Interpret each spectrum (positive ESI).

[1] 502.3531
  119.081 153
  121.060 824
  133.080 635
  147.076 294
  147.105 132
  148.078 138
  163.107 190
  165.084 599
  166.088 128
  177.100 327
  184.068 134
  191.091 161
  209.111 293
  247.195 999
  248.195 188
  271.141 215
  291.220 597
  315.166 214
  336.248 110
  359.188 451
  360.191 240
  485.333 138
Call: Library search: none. No formula scored well. By mass alone: 163.107 C6H15N2O3+. Elutes at 415 s.

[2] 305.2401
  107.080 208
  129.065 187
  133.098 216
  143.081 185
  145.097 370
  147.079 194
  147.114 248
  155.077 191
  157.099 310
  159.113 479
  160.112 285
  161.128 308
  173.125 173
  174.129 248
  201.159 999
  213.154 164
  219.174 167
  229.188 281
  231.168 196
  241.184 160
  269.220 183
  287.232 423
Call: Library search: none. No formula scored well. Losses from the precursor: 2 H2O to 269.220. By mass alone: 107.080 C3H11N2O2+. Elutes at 442 s.

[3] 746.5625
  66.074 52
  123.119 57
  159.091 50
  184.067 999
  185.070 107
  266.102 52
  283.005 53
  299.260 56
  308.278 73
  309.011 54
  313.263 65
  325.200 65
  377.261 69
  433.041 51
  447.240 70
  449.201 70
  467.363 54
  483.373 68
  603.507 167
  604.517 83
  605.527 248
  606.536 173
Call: Tentative composition C41H81NO8P+. Much of the strong signal is not assigned to this ion. Elutes at 449 s.

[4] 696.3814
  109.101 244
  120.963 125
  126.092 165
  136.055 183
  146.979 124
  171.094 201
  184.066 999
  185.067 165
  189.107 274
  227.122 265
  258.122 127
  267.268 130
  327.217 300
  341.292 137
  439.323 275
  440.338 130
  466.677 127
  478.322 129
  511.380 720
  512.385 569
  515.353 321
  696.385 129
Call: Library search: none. No formula scored well. By mass alone: 126.092 C7H12NO+, 109.101 C8H13+. Elutes at 461 s.

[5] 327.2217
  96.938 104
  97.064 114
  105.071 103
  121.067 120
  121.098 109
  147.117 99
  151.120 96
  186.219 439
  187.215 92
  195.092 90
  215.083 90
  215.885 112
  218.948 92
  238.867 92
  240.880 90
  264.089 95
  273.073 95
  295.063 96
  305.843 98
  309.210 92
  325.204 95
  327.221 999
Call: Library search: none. No formula scored well. Losses from the precursor: H2O to 309.210. By mass alone: 147.117 C11H15+, 105.071 C8H9+. Elutes at 464 s.

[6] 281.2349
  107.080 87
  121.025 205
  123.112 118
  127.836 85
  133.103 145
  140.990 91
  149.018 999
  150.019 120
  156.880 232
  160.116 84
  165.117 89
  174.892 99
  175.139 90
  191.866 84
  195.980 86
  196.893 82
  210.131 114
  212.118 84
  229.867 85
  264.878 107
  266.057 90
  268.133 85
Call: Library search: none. No formula scored well. Elutes at 467 s.

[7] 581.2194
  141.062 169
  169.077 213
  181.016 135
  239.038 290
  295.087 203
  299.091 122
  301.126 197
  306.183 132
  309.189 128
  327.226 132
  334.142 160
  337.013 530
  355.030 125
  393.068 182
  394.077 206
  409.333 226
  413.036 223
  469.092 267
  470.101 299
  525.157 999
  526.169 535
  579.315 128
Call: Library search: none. No formula scored well. Losses from the precursor: C4H8 to 525.157. Elutes at 500 s.

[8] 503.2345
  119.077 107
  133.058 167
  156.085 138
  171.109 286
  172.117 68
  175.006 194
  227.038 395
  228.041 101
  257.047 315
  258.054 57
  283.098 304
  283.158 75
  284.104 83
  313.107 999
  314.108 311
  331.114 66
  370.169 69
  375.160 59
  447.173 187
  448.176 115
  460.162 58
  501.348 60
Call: Tentative composition C22H41NaO9P+. Another ion of the same compound would help confirm this. Elutes at 529 s.

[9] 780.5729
  124.999 96 C2H6O4P+
  146.975 90
  160.121 117
  184.071 999
  204.082 78 C15H10N+
  264.267 123 C18H34N+
  274.086 75
  340.271 84
  341.296 87
  361.267 74
  381.131 81
  387.279 118
  389.296 324
  390.304 112
  392.282 75
  393.301 83 C24H41O4+
  415.210 93
  478.336 87
  497.261 80
  577.508 88
  601.492 77 C35H70O5P+
  639.554 127 C39H75O6+
Call: Tentative composition C41H83NO10P+. Elutes at 544 s.

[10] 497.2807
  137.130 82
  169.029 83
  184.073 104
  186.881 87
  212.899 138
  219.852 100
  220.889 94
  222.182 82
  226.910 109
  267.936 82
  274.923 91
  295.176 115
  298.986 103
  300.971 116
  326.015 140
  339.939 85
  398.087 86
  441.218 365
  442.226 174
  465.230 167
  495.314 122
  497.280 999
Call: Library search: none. No formula scored well. Losses from the precursor: C4H8 to 441.218. Elutes at 548 s.

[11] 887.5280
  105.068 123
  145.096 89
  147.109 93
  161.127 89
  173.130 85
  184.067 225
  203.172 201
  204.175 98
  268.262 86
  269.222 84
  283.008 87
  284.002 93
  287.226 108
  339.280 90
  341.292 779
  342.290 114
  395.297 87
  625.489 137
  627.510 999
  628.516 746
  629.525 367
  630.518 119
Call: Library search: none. No formula scored well. By mass alone: 145.096 C6H13N2O2+. Elutes at 565 s.

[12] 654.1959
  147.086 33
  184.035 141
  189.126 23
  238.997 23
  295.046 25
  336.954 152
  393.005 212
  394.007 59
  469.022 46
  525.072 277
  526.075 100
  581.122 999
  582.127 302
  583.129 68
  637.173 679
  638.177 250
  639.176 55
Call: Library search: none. Formula candidates: C24H36N3O18+, score 0.21. Losses from the precursor: NH3 to 637.173. Elutes at 590 s.

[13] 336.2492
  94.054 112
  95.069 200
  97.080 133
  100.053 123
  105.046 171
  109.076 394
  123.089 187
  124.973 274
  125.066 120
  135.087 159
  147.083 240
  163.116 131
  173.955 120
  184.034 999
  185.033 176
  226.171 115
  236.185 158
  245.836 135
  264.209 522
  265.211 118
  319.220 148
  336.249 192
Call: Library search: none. No formula scored well. By mass alone: 109.076 C6H9N2+. Elutes at 592 s.

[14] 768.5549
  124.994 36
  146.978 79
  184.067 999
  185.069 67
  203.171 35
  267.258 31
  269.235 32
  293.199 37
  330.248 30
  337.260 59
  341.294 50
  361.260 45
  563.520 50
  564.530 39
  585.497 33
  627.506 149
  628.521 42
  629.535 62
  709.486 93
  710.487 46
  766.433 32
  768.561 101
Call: Ion formula C43H79NO8P+; adduct and structure open. Much of the strong signal is not assigned to this ion. Elutes at 624 s.

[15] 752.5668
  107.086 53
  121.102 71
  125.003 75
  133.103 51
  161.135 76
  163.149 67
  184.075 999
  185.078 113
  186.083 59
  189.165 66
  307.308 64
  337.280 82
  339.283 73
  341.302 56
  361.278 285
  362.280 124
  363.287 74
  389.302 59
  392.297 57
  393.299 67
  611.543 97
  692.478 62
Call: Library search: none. No formula scored well. By mass alone: 121.102 C9H13+, 107.086 C8H11+. Elutes at 667 s.

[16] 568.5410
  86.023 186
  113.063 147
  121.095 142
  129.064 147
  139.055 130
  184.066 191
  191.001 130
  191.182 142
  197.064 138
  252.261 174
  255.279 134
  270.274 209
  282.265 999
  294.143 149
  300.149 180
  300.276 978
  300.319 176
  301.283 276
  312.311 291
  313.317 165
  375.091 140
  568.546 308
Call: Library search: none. Formula candidates: C34H70N3O3+, score 0.11. By mass alone: 86.023 C3H4NO2+. Elutes at 691 s.

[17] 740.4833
  95.082 57
  109.094 51
  124.995 38
  146.973 42
  149.118 42
  152.141 43
  153.116 59
  163.146 51
  184.064 999
  185.067 72
  263.221 47 C14H31O4+
  264.220 40
  313.264 42
  337.255 86 C17H37O6+
  460.238 40
  597.451 53
  599.473 509
  600.474 284 C34H67NO5P+
  601.486 100 C38H65O5+
  603.491 47
  603.519 78
  740.480 42 precursor
Call: Tentative composition C40H71NO9P+. Elutes at 699 s.

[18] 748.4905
  105.065 28
  135.111 30
  145.096 25
  173.126 27
  184.064 999
  185.066 63
  186.069 25
  266.268 59
  279.253 44
  359.240 40
  361.255 46
  364.243 75
  385.255 311
  386.257 90
  387.260 31
  605.521 216
  606.524 115 C41H68NO2+
  607.482 47 C37H68O4P+
  607.527 38
  608.477 29
  609.490 25
  746.566 38
Call: Tentative composition C42H71NO8P+. Elutes at 728 s.

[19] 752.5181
  131.080 69
  135.110 89
  146.974 88
  184.064 999
  185.066 126
  186.067 88
  203.166 70
  266.269 99
  269.207 66 C14H30NaO3+
  279.255 62
  307.280 68
  361.255 495
  362.258 153
  364.242 126 C19H35NNaO4+
  385.251 126
  386.257 102
  387.267 295
  388.269 73
  389.285 91 C28H37O+
  392.272 90
  609.488 105
  610.490 70
Call: Tentative composition C40H76NNaO8P+. Elutes at 739 s.

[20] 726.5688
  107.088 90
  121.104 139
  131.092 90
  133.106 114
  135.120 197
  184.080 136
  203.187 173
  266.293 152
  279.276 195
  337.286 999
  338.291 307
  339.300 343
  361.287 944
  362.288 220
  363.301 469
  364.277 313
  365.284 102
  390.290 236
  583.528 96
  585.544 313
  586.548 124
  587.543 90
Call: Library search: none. No formula scored well. Elutes at 754 s.

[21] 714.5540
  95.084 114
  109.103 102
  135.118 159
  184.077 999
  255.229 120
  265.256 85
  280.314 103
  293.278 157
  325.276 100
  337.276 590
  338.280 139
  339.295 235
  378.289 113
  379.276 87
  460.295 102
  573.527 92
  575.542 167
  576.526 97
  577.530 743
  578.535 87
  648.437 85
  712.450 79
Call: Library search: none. No formula scored well. By mass alone: 135.118 C10H15+. Elutes at 774 s.

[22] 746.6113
  109.105 24
  125.008 40
  135.123 64
  137.139 35
  184.084 999 C4H15N3O3P+
  185.085 115
  265.271 87
  267.279 45 C17H35N2+
  306.292 34
  308.311 31
  310.331 33
  339.306 64 C25H39+
  341.326 36
  361.289 25
  603.569 494
  604.572 197
  605.587 421
  606.586 197
  606.687 23
  607.596 34
  743.639 26
  744.631 39
Call: Tentative composition C41H85N3O6P+. A better scan would help confirm this. Elutes at 783 s.

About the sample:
Organism or sample type: Homo sapiens
Mass spectrometer: maXis
Study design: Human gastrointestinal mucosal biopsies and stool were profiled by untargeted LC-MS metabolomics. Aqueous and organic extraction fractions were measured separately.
Method: organic extract, maXis
Material: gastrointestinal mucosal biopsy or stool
Data set: Human dataset
Accession: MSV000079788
